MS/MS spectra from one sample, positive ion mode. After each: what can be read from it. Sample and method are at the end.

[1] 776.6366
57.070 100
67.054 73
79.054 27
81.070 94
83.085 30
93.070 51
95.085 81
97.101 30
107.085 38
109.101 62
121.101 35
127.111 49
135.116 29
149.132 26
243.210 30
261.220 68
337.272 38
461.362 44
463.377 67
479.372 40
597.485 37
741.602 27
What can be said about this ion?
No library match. Formula: undetermined. Fragments with one fitting formula: 149.132 C11H17+, 135.116 C10H15+, 127.111 C8H15O+, 121.101 C9H13+, 109.101 C8H13+, 107.085 C8H11+, 97.101 C7H13+, 95.085 C7H11+, 93.070 C7H9+, 83.085 C6H11+, 81.070 C6H9+, 79.054 C6H7+, 67.054 C5H7+, 57.070 C4H9+. Observed at 11.5 min.

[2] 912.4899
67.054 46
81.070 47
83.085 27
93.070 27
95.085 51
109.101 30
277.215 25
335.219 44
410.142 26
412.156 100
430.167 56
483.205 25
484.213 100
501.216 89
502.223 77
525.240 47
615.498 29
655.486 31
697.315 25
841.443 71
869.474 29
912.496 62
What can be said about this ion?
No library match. Formula: undetermined. Fragments with one fitting formula: 109.101 C8H13+, 95.085 C7H11+, 93.070 C7H9+, 83.085 C6H11+, 81.070 C6H9+, 67.054 C5H7+. Observed at 11.6 min.

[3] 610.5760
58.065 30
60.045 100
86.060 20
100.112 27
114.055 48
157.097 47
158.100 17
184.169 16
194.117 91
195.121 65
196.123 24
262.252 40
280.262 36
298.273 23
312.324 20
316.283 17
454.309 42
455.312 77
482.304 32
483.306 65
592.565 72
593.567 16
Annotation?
C38H76NO4+; most likely C38H75NO4 as [M+H]+. No structure assigned. This scan alone may not settle the call. Observed at 11.6 min.
Peak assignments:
  58.065 = C3H8N+
  60.045 = C2H6NO+
  86.060 = C4H8NO+
  100.112 = C6H14N+
  114.055 = C5H8NO2+
  184.169 = C11H22NO+
  194.117 = C11H16NO2+
  262.252 = C18H32N+
  280.262 = C18H34NO+
  298.273 = C18H36NO2+
  316.283 = C18H38NO3+
  592.565 = C38H74NO3+

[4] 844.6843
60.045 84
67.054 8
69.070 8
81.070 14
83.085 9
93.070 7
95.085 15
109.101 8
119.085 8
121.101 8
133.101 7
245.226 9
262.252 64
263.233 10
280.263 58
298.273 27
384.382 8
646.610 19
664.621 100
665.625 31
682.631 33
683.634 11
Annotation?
A weak lead: HexCer 42:1;O4, C48H93NO10, [M+H]+. Observed at 11.6 min.
Peak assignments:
  60.045 = C2H6NO+
  67.054 = C5H7+
  69.070 = C5H9+
  81.070 = C6H9+
  83.085 = C6H11+
  93.070 = C7H9+
  95.085 = C7H11+
  109.101 = C8H13+
  119.085 = C9H11+
  121.101 = C9H13+
  133.101 = C10H13+
  245.226 = C18H29+
  262.252 = C18H32N+
  280.263 = C18H34NO+
  298.273 = C18H36NO2+
  384.382 = C24H50NO2+
  646.610 = C42H80NO3+
  664.621 = C42H82NO4+
  682.631 = C42H84NO5+

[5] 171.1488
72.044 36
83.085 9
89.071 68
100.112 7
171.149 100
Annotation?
C9H19N2O+; most likely C9H18N2O as [M+H]+. No structure assigned. Observed at 11.5 min.
Peak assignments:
  72.044 = C3H6NO+
  83.085 = C6H11+
  89.071 = C3H9N2O+
  100.112 = C6H14N+
  171.149 = precursor
Ranked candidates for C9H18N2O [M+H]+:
  0.28 3-Cyclohexyl-1,1-dimethylurea, CN(C)C(=O)NC1CCCCC1
  0.72 something else

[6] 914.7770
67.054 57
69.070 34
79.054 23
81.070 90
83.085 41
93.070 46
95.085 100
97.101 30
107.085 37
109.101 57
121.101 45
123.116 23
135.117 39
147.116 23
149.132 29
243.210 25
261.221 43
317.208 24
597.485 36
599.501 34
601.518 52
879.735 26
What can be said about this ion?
C57H104NO7+; most likely C57H100O7 as [M+NH4]+. No structure assigned. Class: Glycerolipids. Observed at 11.5 min.
Peak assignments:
  67.054 = C5H7+
  69.070 = C5H9+
  79.054 = C6H7+
  81.070 = C6H9+
  83.085 = C6H11+
  93.070 = C7H9+
  95.085 = C7H11+
  97.101 = C7H13+
  107.085 = C8H11+
  109.101 = C8H13+
  121.101 = C9H13+
  123.116 = C9H15+
  135.117 = C10H15+
  147.116 = C11H15+
  149.132 = C11H17+
  243.210 = C18H27+
  261.221 = C18H29O+
  597.485 = C39H65O4+
  599.501 = C39H67O4+
  601.518 = C39H69O4+

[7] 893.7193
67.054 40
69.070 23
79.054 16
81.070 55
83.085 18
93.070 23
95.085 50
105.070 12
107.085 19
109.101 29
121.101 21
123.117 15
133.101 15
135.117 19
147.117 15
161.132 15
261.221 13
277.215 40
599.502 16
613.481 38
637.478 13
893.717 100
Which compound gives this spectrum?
Tentative composition C55H98NaO7+. Observed at 11.5 min.
Peak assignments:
  67.054 = C5H7+
  69.070 = C5H9+
  79.054 = C6H7+
  81.070 = C6H9+
  83.085 = C6H11+
  93.070 = C7H9+
  95.085 = C7H11+
  105.070 = C8H9+
  107.085 = C8H11+
  109.101 = C8H13+
  121.101 = C9H13+
  123.117 = C9H15+
  133.101 = C10H13+
  135.117 = C10H15+
  147.117 = C11H15+
  161.132 = C12H17+
  261.221 = C18H29O+
  277.215 = C18H29O2+
  599.502 = C39H67O4+
  637.478 = C39H66NaO5+
  893.717 = precursor

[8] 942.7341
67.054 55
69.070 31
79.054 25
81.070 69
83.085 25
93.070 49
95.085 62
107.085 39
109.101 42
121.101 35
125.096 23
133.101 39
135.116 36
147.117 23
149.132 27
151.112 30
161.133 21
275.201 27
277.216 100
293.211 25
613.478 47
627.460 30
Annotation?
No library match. Formula: undetermined. Fragments with one fitting formula: 161.133 C12H17+, 151.112 C10H15O+, 149.132 C11H17+, 147.117 C11H15+, 135.116 C10H15+, 133.101 C10H13+, 125.096 C8H13O+, 121.101 C9H13+, 109.101 C8H13+, 107.085 C8H11+, 95.085 C7H11+, 93.070 C7H9+, 83.085 C6H11+, 81.070 C6H9+, 79.054 C6H7+, 69.070 C5H9+, 67.054 C5H7+. Observed at 11.5 min.

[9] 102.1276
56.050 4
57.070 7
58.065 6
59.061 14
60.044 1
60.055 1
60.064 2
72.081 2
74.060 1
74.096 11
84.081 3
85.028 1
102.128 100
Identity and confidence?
Composition C6H16N+; not identified further. Observed at 11.5 min.
Peak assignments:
  57.070 = C4H9+
  58.065 = C3H8N+
  72.081 = C4H10N+
  74.096 = C4H12N+
  102.128 = precursor

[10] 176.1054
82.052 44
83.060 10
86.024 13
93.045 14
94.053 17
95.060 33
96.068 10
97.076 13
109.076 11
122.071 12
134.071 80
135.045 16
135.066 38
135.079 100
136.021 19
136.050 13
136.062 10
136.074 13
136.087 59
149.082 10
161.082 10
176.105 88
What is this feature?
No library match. Formula: undetermined. Fragments with one fitting formula: 161.082 C8H9N4+, 149.082 C7H9N4+, 136.087 C7H10N3+, 135.066 C6H7N4+, 134.071 C7H8N3+, 122.071 C6H8N3+, 109.076 C6H9N2+. Observed at 11.6 min.

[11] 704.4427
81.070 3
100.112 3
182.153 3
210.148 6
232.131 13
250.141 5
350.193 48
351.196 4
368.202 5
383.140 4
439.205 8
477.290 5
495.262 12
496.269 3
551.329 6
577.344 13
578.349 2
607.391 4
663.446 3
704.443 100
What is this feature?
[M+Na]+ of C36H63N3O9; a weak lead is Enniatin A2, CCC(C)C1C(=O)OC(C(C)C)C(=O)N(C)C(C(C)CC)C(=O)OC(C(C)C)C(=O)N(C)C(CC(C)C)C(=O)OC(C(C)C)C(=O)N1C or something close to it. Observed at 11.5 min.
Peak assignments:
  81.070 = C6H9+
  100.112 = C6H14N+
  182.153 = C11H20NO+
  210.148 = C12H20NO2+
  232.131 = C12H19NNaO2+
  250.141 = C12H21NNaO3+
  551.329 = C27H48N2NaO8+
  577.344 = C29H50N2NaO8+
  607.391 = C31H56N2NaO8+
  704.443 = precursor
Ranked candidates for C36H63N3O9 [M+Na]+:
  0.22 Enniatin A, CCC(C)C1C(=O)OC(C(C)C)C(=O)N(C)C(C(C)CC)C(=O)OC(C(C)C)C(=O)N(C)C(C(C)CC)C(=O)OC(C(C)C)C(=O)N1C
  0.07 Enniatin A2, CCC(C)C1C(=O)OC(C(C)C)C(=O)N(C)C(C(C)CC)C(=O)OC(C(C)C)C(=O)N(C)C(CC(C)C)C(=O)OC(C(C)C)C(=O)N1C
  0.05 Enniatin C, CC(C)CC1C(=O)OC(C(C)C)C(=O)N(C)C(CC(C)C)C(=O)OC(C(C)C)C(=O)N(C)C(CC(C)C)C(=O)OC(C(C)C)C(=O)N1C
  0.03 CCCCC1C(=O)OC(C(C)C)C(=O)N(C)C(C(C)CC)C(=O)OC(C(C)C)C(=O)N(C)C(C(C)CC)C(=O)OC(C(C)C)C(=O)N1C (in silico)
  0.63 something else

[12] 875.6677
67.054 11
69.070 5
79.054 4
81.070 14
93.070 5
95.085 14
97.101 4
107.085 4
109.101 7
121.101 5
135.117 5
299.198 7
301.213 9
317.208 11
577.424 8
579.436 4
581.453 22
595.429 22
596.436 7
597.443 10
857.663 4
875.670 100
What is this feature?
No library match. Formula: undetermined. Fragments with one fitting formula: 135.117 C10H15+, 121.101 C9H13+, 109.101 C8H13+, 107.085 C8H11+, 97.101 C7H13+, 95.085 C7H11+, 93.070 C7H9+, 81.070 C6H9+, 79.054 C6H7+, 69.070 C5H9+, 67.054 C5H7+. Observed at 11.6 min.

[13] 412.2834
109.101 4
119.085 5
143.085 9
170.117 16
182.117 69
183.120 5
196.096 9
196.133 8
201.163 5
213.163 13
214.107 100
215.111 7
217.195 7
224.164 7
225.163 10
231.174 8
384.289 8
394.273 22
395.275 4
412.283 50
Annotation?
Composition C26H38NO3+; not identified further. Class: Prenol lipids. Observed at 11.5 min.
Peak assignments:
  109.101 = C8H13+
  119.085 = C9H11+
  143.085 = C11H11+
  170.117 = C9H16NO2+
  182.117 = C10H16NO2+
  196.096 = C10H14NO3+
  196.133 = C11H18NO2+
  201.163 = C15H21+
  213.163 = C16H21+
  217.195 = C16H25+
  224.164 = C13H22NO2+
  225.163 = C17H21+
  231.174 = C16H23O+
  384.289 = C25H38NO2+
  394.273 = C26H36NO2+
  412.283 = precursor

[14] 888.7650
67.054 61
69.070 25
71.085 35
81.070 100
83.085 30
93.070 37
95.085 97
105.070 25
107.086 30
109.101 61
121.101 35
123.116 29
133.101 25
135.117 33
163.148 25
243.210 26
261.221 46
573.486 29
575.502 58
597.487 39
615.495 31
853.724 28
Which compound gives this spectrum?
Tentative composition C55H102NO7+. Observed at 11.6 min.
Peak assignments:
  67.054 = C5H7+
  69.070 = C5H9+
  71.085 = C5H11+
  81.070 = C6H9+
  83.085 = C6H11+
  93.070 = C7H9+
  95.085 = C7H11+
  105.070 = C8H9+
  107.086 = C8H11+
  109.101 = C8H13+
  121.101 = C9H13+
  123.116 = C9H15+
  133.101 = C10H13+
  135.117 = C10H15+
  163.148 = C12H19+
  243.210 = C18H27+
  261.221 = C18H29O+
  573.486 = C37H65O4+
  575.502 = C37H67O4+
  853.724 = C55H97O6+

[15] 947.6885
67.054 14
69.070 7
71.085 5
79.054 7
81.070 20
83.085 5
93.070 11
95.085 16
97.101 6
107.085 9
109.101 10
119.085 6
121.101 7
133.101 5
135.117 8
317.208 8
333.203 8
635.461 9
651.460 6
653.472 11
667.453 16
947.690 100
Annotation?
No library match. Formula: undetermined. Fragments with one fitting formula: 135.117 C10H15+, 133.101 C10H13+, 121.101 C9H13+, 119.085 C9H11+, 109.101 C8H13+, 107.085 C8H11+, 97.101 C7H13+, 95.085 C7H11+, 93.070 C7H9+, 83.085 C6H11+, 81.070 C6H9+, 79.054 C6H7+, 71.085 C5H11+, 69.070 C5H9+, 67.054 C5H7+. Observed at 11.5 min.

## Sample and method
Source: Alternaria
Acquired on: Q Exactive
Method: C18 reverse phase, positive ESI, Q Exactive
Material: fungal culture extract
Extract: ethyl acetate
Time: 3 weeks
Study: Chemical and Genetic Fungal Diversity
